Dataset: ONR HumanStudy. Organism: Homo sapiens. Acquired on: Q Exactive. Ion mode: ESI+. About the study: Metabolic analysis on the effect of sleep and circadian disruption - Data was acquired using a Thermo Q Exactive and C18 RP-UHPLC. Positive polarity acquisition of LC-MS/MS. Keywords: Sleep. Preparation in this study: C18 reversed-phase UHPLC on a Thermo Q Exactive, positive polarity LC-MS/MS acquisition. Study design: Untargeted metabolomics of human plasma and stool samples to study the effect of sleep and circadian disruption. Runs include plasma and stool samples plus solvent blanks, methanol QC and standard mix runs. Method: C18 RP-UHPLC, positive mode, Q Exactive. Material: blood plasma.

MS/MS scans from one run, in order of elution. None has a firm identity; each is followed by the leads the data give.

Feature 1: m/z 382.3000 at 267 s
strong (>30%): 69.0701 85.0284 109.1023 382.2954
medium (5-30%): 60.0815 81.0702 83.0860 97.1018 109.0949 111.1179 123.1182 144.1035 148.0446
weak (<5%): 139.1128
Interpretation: Low-mass fragments fit 111.1179 C8H15+, 97.1018 C7H13+, 85.0284 C4H5O2+, 83.0860 C6H11+, 81.0702 C6H9+, 69.0701 C5H9+, 60.0815 C3H10N+.

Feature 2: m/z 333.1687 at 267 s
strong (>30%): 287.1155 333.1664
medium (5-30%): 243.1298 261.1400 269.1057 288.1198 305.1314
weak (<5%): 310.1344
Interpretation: Ion formula probably C17H26NaO5+. Another ion of the same compound would help confirm this. Much of the strong signal is not assigned to this ion.

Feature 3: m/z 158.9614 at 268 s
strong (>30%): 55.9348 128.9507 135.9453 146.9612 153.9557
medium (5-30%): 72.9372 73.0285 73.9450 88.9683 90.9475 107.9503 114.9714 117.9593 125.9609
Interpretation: Reads as inorganic or metal-containing ion. (p = 0.80)

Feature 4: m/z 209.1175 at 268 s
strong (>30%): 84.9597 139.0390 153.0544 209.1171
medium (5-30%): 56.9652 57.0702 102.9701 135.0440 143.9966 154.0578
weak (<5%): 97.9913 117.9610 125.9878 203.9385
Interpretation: Ion formula probably C12H17O3+. May be an in-source fragment. (p = 0.72).
Assigned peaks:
57.0702 = C4H9+
135.0440 = C8H7O2+ (loss of C4H10O)
139.0390 = C7H7O3+ (loss of C5H10)
153.0544 = C8H9O3+ (loss of C4H8)
209.1171 = precursor

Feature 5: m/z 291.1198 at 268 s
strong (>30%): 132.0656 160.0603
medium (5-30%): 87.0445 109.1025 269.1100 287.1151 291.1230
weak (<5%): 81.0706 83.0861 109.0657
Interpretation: The ion is C14H20NaO5+. Another ion of the same compound would help confirm this. Much of the strong signal is not assigned to this ion.

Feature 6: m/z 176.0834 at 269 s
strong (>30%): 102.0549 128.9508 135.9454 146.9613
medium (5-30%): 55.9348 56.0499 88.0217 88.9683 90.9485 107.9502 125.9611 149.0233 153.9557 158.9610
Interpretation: Reads as calcium adduct ion (CaC5H16N2O2+). (p = 0.56)

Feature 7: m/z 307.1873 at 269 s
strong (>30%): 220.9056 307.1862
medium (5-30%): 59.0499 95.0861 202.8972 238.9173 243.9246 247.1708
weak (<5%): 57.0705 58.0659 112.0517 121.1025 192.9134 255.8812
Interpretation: Low-mass fragments fit 95.0861 C7H11+, 59.0499 C3H7O+, 58.0659 C3H8N+, 57.0705 C4H9+.

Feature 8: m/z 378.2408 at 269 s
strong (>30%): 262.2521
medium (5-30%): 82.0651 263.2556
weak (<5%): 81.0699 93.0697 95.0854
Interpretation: The ion is C18H37NO5P+.

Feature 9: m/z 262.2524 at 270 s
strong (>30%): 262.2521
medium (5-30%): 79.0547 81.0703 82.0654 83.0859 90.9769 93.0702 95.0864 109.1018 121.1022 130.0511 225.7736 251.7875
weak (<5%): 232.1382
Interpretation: Likely formula C18H31N ([M+H]+, ion C18H32N+). (p = 0.72).
Ranked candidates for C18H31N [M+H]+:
5-deca-1,3-dienyl-1,2,3,5,6,7,8,8a-octahydroindolizine, CCCCCCC=CC=CC1CCCC2CCCN12 (0.13)
other (0.87)
Assigned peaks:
79.0547 = C6H7+
81.0703 = C6H9+
82.0654 = C5H8N+
83.0859 = C6H11+
93.0702 = C7H9+
95.0864 = C7H11+
109.1018 = C8H13+
121.1022 = C9H13+
262.2521 = precursor

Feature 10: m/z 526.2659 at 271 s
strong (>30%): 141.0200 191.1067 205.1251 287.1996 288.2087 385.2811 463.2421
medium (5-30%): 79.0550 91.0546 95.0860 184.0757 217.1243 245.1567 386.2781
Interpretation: The ion is C26H40NO10+. This scan alone may not settle the call. (p = 0.93).
Assigned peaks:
79.0550 = C6H7+
91.0546 = C7H7+
95.0860 = C7H11+
184.0757 = C12H10NO+
191.1067 = C12H15O2+
287.1996 = C19H27O2+
288.2087 = C19H28O2+•
463.2421 = C21H37NO10+•

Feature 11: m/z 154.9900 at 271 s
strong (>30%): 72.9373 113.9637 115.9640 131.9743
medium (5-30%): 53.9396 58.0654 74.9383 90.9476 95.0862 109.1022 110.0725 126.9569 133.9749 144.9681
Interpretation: Reads as inorganic or metal-containing ion. (p = 0.80)

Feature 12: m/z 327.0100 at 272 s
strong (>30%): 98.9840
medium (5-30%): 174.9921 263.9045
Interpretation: Ion formula probably C9H19Cl3O4P+. (p = 0.70).
Ranked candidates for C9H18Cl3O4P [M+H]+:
Tris(1-chloro-2-propyl)phosphate, CC(CCl)OP(=O)(OC(C)CCl)OC(C)CCl (0.30)
other (0.70)

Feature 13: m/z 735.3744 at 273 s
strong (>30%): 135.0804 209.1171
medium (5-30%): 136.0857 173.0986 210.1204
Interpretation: Ion formula probably C42H55O11+. Another ion of the same compound would help confirm this. (p = 0.77).
Assigned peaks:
135.0804 = C9H11O+
209.1171 = C12H17O3+

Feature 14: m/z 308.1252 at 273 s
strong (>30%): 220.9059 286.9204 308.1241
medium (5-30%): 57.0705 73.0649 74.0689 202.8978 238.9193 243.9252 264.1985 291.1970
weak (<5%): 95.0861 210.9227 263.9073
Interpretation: The ion is C17H19NNaO3+. Another ion of the same compound would help confirm this.

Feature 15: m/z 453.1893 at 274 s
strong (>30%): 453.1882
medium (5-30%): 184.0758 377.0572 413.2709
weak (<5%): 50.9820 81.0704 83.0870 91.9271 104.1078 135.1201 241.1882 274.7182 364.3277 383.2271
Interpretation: Low-mass fragments fit 104.1078 C5H14NO+, 81.0704 C6H9+.

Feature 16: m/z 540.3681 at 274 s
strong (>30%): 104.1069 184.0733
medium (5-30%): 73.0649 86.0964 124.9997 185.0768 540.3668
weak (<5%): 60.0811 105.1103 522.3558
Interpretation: [M+H]+ of C26H54NO8P; a weak lead is CCCCCCCCCCCCCCCCCC(=O)OCC(COP(=O)([O-])OCC[N+](C)(C)C)OO or something close to it. This scan alone may not settle the call. (p = 0.51).
Assigned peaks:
60.0811 = C3H10N+
73.0649 = C4H9O+
86.0964 = C5H12N+
104.1069 = C5H14NO+
124.9997 = C2H6O4P+
184.0733 = C5H15NO4P+
522.3558 = C26H53NO7P+ (loss of H2O)
540.3668 = precursor

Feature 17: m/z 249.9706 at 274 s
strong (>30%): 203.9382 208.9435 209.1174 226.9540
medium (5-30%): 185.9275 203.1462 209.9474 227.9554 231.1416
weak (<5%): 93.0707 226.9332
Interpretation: Reads as inorganic or metal-containing ion. (p = 0.80)

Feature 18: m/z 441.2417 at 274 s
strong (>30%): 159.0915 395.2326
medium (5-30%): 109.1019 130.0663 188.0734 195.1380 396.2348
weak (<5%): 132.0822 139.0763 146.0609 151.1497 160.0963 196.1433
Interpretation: Ion formula probably C22H37N2O5S+. Another ion of the same compound would help confirm this.

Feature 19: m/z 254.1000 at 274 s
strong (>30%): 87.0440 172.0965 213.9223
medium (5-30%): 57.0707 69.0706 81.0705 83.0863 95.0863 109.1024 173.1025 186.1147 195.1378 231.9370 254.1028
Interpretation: [M+Na]+ of C10H17NO5; best candidate, uncertain: 2-[acetyl(2-acetyloxyethyl)amino]ethyl acetate, CC(=O)OCCN(CCOC(C)=O)C(C)=O. (p = 0.66).
Ranked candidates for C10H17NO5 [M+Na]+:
2-[acetyl(2-acetyloxyethyl)amino]ethyl acetate, CC(=O)OCCN(CCOC(C)=O)C(C)=O (0.66)
other (0.34)
Assigned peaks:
57.0707 = C4H9+
69.0706 = C5H9+
81.0705 = C6H9+
83.0863 = C6H11+
87.0440 = C4H7O2+
95.0863 = C7H11+
172.0965 = C8H14NO3+ (loss of C2H3NaO2)
254.1028 = precursor

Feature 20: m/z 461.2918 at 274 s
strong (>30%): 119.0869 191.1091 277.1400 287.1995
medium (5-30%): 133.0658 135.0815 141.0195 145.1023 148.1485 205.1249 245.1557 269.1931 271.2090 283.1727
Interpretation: Ion formula probably C27H41O6+. This scan alone may not settle the call.

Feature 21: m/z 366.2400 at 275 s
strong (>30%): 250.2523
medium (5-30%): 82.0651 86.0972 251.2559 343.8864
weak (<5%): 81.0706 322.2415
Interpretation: Likely formula C17H36NO5P ([M+H]+, ion C17H37NO5P+).

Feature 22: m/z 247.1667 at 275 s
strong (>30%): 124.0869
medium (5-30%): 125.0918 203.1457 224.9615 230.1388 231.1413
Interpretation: Ion formula probably C12H19N6+. This scan alone may not settle the call. (p = 0.77).
Assigned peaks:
124.0869 = C6H10N3+
230.1388 = C12H16N5+ (loss of NH3)

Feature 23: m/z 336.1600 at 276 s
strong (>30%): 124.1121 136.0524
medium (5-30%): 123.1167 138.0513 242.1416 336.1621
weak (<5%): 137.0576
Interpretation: Low-mass fragments fit 124.1121 C8H14N+, 123.1167 C9H15+.

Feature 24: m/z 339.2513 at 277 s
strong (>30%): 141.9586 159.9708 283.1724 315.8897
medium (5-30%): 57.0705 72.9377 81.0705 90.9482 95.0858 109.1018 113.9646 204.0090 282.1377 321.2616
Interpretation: Low-mass fragments fit 109.1018 C8H13+, 95.0858 C7H11+, 81.0705 C6H9+, 57.0705 C4H9+.

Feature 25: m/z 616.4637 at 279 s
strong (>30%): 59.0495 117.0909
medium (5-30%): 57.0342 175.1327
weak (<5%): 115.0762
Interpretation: Likely PPG (10), CC(O)COC(C)COC(C)COC(C)COC(C)COC(C)COC(C)COC(C)COC(C)COC(C)CO (C30H62O11, [M+NH4]+). (p = 0.81).
Ranked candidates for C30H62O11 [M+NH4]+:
PPG (10), CC(O)COC(C)COC(C)COC(C)COC(C)COC(C)COC(C)COC(C)COC(C)COC(C)CO (0.81)
CC(O)COC(C)COC(C)COC(C)COC(C)COCC(C)OCC(C)OCC(C)OCC(C)OCC(C)O (0.06)
other (0.13)
Assigned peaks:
57.0342 = C3H5O+
59.0495 = C3H7O+
115.0762 = C6H11O2+
117.0909 = C6H13O2+
175.1327 = C9H19O3+

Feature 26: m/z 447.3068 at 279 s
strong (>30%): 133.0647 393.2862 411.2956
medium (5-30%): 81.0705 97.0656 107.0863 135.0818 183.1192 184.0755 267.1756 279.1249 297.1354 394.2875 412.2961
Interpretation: Ion formula probably C27H43O5+. This scan alone may not settle the call. (p = 0.68).
Assigned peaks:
81.0705 = C6H9+
97.0656 = C6H9O+
107.0863 = C8H11+
133.0647 = C9H9O+

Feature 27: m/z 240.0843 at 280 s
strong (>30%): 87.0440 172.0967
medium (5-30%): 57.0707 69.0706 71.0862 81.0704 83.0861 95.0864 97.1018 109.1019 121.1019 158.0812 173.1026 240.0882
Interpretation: Likely formula C11H13NO5 ([M+H]+, ion C11H14NO5+). (p = 0.72).
Assigned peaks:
57.0707 = C4H9+
69.0706 = C5H9+
71.0862 = C5H11+
81.0704 = C6H9+
83.0861 = C6H11+
87.0440 = C4H7O2+
95.0864 = C7H11+
109.1019 = C8H13+
121.1019 = C9H13+
158.0812 = C7H12NO3+ (loss of C4H2O2)
240.0882 = precursor

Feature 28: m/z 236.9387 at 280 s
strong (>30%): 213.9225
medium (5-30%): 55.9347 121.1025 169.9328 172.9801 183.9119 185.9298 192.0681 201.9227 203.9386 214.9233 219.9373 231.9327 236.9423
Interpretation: Reads as inorganic or metal-containing ion. (p = 0.80)

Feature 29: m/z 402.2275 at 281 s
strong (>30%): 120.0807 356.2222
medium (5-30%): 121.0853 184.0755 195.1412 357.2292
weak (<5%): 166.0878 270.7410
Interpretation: Likely formula C23H31NO5 ([M+H]+, ion C23H32NO5+). (p = 0.86).
Assigned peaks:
120.0807 = C8H10N+
184.0755 = C12H10NO+
356.2222 = C22H30NO3+ (loss of CH2O2)
